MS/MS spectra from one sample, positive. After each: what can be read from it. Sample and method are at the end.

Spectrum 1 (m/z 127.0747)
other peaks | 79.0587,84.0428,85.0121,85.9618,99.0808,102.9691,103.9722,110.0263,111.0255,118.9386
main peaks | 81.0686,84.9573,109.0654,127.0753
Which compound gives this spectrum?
Losses from the precursor: CH2O2 to 81.0686. Fragments with one fitting formula: 99.0808 C6H11O+. RT = 0.5 min

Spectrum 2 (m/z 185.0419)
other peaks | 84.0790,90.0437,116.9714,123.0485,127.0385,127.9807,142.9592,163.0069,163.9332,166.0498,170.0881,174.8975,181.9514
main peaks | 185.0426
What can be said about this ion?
No confident match or formula. RT = 0.5 min

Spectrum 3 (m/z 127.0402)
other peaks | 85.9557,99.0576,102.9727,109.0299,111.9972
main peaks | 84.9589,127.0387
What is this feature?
Reads as inorganic or metal-containing ion. RT = 1.1 min

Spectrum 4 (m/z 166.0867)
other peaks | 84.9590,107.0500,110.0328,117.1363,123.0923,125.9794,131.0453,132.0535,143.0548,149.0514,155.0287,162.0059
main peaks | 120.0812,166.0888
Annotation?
C9H12NO2+; most likely C9H11NO2 as [M+H]+. No structure assigned. RT = 0.6 min.
Peak formulas, by exact mass: 120.0812 C8H10N+
Ranked candidates: 9% Phenylalanine, NC(Cc1ccccc1)C(=O)O as [M+H]+ | 3% Cinnamic acid, O=C(O)C=Cc1ccccc1 as [M+NH4]+ | 88% other

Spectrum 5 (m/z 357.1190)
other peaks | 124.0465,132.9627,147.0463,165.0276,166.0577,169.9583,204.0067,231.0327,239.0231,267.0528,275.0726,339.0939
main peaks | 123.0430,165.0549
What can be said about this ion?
C16H21O9+; most likely C16H20O9 as [M+H]+. No structure assigned. A better scan would help confirm this. RT = 1.4 min.
Peak formulas, by exact mass: 123.0430 C7H7O2+ | 165.0549 C9H9O3+
Ranked candidates for C16H20O9 [M+H]+: 12% O=C(CCc1ccc(O)c(O)c1)OC1CC(O)(C(=O)O)CC(O)C1O | 88% other

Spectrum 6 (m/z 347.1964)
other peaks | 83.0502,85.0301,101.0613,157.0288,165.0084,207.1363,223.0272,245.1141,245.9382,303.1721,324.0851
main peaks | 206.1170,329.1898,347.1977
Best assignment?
Tentative composition C19H27N2O4+. RT = 2.0 min.
Peak formulas, by exact mass: 206.1170 C12H16NO2+ | 347.1977 C19H27N2O4+ precursor

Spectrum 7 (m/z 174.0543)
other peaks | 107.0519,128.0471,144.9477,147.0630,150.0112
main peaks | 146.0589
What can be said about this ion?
Composition C10H8NO2+; not identified further. A better scan would help confirm this. RT = 2.2 min.
Peak formulas, by exact mass: 146.0589 C9H8NO+
Ranked candidates: 7% (2-oxo-2,3-dihydro-1H-indol-3-yl)acetic acid, O=C(O)CC1C(O)=Nc2ccccc21 as [M+H-H2O]+ | 3% N-Phenylmaleimide, O=C1C=CC(=O)N1c1ccccc1 as [M+H]+ | 90% other

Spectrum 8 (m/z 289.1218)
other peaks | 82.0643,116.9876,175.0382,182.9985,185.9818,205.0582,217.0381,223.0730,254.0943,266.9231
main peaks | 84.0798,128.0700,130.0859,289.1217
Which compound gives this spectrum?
Tentative composition C12H21N2O4S+. RT = 0.6 min

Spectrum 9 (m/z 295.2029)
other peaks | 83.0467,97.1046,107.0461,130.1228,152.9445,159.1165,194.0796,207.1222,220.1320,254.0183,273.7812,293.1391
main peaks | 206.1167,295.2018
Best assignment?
Tentative composition C16H27N2O3+. A better scan would help confirm this. RT = 0.9 min.
Peak formulas, by exact mass: 130.1228 C7H16NO+ | 159.1165 C12H15+ | 206.1167 C12H16NO2+ | 220.1320 C13H18NO2+ | 295.2018 C16H27N2O3+ precursor
Ranked candidates for C16H26N2O3 [M+H]+: 12% O=C(CCc1ccc(O)cc1)NCCCNCCCCO (in silico) | 88% other

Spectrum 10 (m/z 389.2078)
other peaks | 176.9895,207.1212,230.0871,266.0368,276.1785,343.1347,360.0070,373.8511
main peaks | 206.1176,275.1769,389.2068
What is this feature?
Tentative composition C21H29N2O5+. RT = 2.2 min.
Peak formulas, by exact mass: 206.1176 C12H16NO2+ | 389.2068 C21H29N2O5+ precursor
Ranked candidates for C21H28N2O5 [M+H]+: 46% CC(NC(CCc1ccccc1)C(=O)O)C(=O)N1C(C(=O)O)CC2CCCC21 | 54% other

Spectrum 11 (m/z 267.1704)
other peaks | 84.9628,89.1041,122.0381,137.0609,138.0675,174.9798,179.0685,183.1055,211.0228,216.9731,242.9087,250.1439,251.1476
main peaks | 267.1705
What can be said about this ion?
Tentative composition C14H23N2O3+. RT = 1.0 min

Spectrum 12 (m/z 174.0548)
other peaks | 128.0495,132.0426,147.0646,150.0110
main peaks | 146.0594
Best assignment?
Composition C10H8NO2+; not identified further. A better scan would help confirm this. RT = 2.1 min.
Peak formulas, by exact mass: 128.0495 C9H6N+ | 146.0594 C9H8NO+
Ranked candidates: 8% (2-oxo-2,3-dihydro-1H-indol-3-yl)acetic acid, O=C(O)CC1C(O)=Nc2ccccc21 as [M+H-H2O]+ | 3% N-Phenylmaleimide, O=C1C=CC(=O)N1c1ccccc1 as [M+H]+ | 89% other

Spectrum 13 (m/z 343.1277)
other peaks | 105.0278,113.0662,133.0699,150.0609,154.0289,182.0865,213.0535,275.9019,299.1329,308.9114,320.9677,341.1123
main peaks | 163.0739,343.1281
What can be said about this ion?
Tentative composition C18H19N2O5+. A better scan would help confirm this. RT = 2.3 min

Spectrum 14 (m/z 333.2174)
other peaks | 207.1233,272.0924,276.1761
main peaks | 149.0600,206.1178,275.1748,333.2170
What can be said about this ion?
Ranked ion formulas (unconfirmed): C19H29N2O3+ 0.55. The first would be C19H28N2O3 as [M+H]+. Under C19H29N2O3+: fragment formulas: 275.1748 C16H23N2O2+, 206.1178 C12H16NO2+, 149.0600 C9H9O2+. RT = 1.8 min

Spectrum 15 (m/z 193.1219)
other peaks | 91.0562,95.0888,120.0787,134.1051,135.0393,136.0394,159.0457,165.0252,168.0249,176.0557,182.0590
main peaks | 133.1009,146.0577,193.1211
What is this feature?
Composition C12H17O2+; not identified further. A better scan would help confirm this. RT = 2.3 min.
Peak formulas, by exact mass: 133.1009 C10H13+ | 193.1211 C12H17O2+ precursor

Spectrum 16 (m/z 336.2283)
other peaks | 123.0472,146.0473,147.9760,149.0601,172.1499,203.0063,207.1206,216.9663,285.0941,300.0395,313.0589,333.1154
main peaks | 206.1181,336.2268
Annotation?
Composition C18H30N3O3+; not identified further. A better scan would help confirm this. RT = 1.4 min

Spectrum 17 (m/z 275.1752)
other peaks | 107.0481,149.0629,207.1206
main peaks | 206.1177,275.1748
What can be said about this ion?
Tentative composition C16H23N2O2+. Another ion of the same compound would help confirm this. RT = 0.8 min.
Peak formulas, by exact mass: 107.0481 C7H7O+ | 206.1177 C12H16NO2+ | 275.1748 C16H23N2O2+ precursor

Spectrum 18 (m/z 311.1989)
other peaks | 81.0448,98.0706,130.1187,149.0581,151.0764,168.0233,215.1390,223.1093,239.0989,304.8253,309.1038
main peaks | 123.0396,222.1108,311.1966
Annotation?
Fragments with one fitting formula: 98.0706 C4H8N3+, 81.0448 C4H5N2+. RT = 0.7 min

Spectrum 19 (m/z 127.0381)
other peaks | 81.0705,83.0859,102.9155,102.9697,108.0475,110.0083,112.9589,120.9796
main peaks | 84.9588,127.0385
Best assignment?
Reads as inorganic or metal-containing ion. RT = 0.6 min

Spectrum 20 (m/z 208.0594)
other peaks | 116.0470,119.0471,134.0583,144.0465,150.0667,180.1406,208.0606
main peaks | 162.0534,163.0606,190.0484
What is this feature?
Composition C10H10NO4+; not identified further. A better scan would help confirm this. RT = 1.4 min

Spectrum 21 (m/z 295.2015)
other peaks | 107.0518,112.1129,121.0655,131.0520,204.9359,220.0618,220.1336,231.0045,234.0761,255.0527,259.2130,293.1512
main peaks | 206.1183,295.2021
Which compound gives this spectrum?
C16H27N2O3+; most likely C16H26N2O3 as [M+H]+. No structure assigned. RT = 0.9 min

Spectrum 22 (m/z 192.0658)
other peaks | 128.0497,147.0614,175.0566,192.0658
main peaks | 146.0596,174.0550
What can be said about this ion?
Likely (2-oxo-2,3-dihydro-1H-indol-3-yl)acetic acid, O=C(O)CC1C(O)=Nc2ccccc21 (C10H9NO3, [M+H]+). RT = 2.1 min.
Peak formulas, by exact mass: 128.0497 C9H6N+ | 146.0596 C9H8NO+ | 174.0550 C10H8NO2+ | 192.0658 C10H10NO3+ precursor
Ranked candidates for C10H9NO3 [M+H]+: 78% (2-oxo-2,3-dihydro-1H-indol-3-yl)acetic acid, O=C(O)CC1C(O)=Nc2ccccc21 | 3% 4-hydroxy-1,2-dihydroquinoline-2-carboxylic acid, O=C(O)C1C=C(O)c2ccccc2N1 | 19% other

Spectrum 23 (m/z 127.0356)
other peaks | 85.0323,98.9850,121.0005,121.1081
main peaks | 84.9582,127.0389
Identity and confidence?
Reads as inorganic or metal-containing ion. A better scan would help confirm this. RT = 1.3 min

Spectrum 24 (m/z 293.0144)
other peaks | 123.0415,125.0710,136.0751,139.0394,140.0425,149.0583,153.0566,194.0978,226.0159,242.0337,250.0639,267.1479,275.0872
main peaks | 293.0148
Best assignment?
Tentative composition C9H10N4NaO2S2+. A better scan would help confirm this. RT = 2.2 min

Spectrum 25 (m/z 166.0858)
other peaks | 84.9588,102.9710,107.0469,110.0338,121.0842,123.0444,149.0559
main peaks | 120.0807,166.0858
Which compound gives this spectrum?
Likely Phenylalanine, NC(Cc1ccccc1)C(=O)O (C9H11NO2, [M+H]+). Class: Carboxylic acids and derivatives. A better scan would help confirm this. RT = 0.5 min.
Peak formulas, by exact mass: 120.0807 C8H10N+ phenylalanine immonium | 123.0444 C7H7O2+ | 166.0858 C9H12NO2+ precursor
Ranked candidates for C9H11NO2 [M+H]+: 84% Phenylalanine, NC(Cc1ccccc1)C(=O)O | 16% other

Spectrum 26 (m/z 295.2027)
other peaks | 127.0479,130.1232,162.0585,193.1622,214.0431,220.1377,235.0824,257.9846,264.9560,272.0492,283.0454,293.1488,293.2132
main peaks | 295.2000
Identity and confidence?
Composition C16H27N2O3+; not identified further. A better scan would help confirm this. RT = 0.9 min

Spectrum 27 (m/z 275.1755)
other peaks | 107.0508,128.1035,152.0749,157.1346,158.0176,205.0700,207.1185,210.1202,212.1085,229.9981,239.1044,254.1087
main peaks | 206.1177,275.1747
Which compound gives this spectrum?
Tentative composition C16H23N2O2+. Another ion of the same compound would help confirm this. RT = 0.8 min.
Peak formulas, by exact mass: 206.1177 C12H16NO2+ | 275.1747 C16H23N2O2+ precursor

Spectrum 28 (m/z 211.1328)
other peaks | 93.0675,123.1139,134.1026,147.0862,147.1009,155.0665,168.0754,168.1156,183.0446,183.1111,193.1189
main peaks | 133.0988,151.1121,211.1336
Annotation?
Composition C12H19O3+; not identified further. RT = 2.3 min

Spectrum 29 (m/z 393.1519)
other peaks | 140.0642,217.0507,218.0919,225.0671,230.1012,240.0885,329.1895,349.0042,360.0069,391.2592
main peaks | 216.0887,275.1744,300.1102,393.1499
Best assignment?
Tentative composition C16H21N6O6+. A better scan would help confirm this. RT = 2.3 min

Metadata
Source: Homo sapiens
MS platform: impact
Run details: method: C18 reverse phase, ESI positive, Maxis Impact HD; time: day 12; clinical group: healthy; material: feces; extract: ethanol-water (9:1)
Dataset: Malawi Legume Study
Repository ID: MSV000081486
